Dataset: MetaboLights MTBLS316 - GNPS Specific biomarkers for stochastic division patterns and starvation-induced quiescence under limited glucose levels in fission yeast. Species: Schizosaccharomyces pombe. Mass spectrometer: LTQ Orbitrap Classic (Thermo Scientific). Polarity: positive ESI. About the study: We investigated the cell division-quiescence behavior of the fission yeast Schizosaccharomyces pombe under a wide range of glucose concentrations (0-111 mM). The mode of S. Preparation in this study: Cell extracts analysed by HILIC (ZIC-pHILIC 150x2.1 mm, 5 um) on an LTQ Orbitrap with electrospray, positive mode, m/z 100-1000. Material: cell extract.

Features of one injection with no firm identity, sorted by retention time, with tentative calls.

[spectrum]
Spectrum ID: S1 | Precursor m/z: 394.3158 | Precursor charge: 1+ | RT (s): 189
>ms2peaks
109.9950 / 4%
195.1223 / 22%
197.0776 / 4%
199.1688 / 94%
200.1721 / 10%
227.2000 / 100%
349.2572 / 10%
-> Formula candidates: C20H44NO6+ (43% of fragment height). Mass differences fit C2H7N to 349.2572.

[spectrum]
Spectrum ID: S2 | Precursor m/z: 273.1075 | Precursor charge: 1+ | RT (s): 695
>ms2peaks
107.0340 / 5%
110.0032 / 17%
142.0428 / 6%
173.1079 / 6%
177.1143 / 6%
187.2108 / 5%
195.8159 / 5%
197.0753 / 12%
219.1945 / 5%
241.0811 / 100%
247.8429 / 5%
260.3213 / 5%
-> Formula candidates: C11H17N2O6+ (41% of fragment height). Mass differences fit CH4O to 241.0811.

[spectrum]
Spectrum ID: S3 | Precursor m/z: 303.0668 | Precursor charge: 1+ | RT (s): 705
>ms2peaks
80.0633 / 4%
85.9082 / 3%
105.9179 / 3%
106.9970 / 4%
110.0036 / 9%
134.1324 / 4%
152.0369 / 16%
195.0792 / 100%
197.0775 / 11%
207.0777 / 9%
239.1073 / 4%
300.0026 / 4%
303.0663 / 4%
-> [M+H]+ of C8H18N2O6S2, probably PIPES, O=S(=O)(O)CCN1CCN(CCS(=O)(=O)O)CC1. Likely class: Diazinanes.
Structure candidates for C8H18N2O6S2 [M+H]+, most likely first: 0.89 PIPES, O=S(=O)(O)CCN1CCN(CCS(=O)(=O)O)CC1; 0.11 something else
Peaks: m/z 303.0663 precursor; m/z 207.0777 C7H15N2O3S+ (piece *CN1CCN(CCS(=O)(=O)O)CC1); m/z 195.0792 C6H15N2O3S+ (piece *N1CCN(CCS(=O)(=O)O)CC1); m/z 152.0369 C4H10NO3S+

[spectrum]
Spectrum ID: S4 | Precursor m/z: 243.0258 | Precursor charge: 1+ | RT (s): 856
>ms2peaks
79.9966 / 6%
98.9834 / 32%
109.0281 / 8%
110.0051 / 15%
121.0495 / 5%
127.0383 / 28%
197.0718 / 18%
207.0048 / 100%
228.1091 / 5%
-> Formula candidates: C6H12O8P+ (67% of fragment height). Under C6H12O8P+: peaks explained: 207.0048 C6H8O6P+, 127.0383 C6H7O3+, 121.0495 C4H9O4+, 109.0281 C6H5O2+, 98.9834 H4O4P+. Mass differences fit 2 H2O to 207.0048.

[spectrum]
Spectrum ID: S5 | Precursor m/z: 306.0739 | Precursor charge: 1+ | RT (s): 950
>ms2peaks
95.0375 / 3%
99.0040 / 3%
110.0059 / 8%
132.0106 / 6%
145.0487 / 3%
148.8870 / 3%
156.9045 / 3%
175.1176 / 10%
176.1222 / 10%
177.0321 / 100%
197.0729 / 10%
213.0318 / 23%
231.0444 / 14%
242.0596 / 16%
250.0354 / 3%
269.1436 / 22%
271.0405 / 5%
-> Formula candidates: C10H16N3O6S+ (49% of fragment height). Mass differences fit C5H7NO3 to 177.0321.
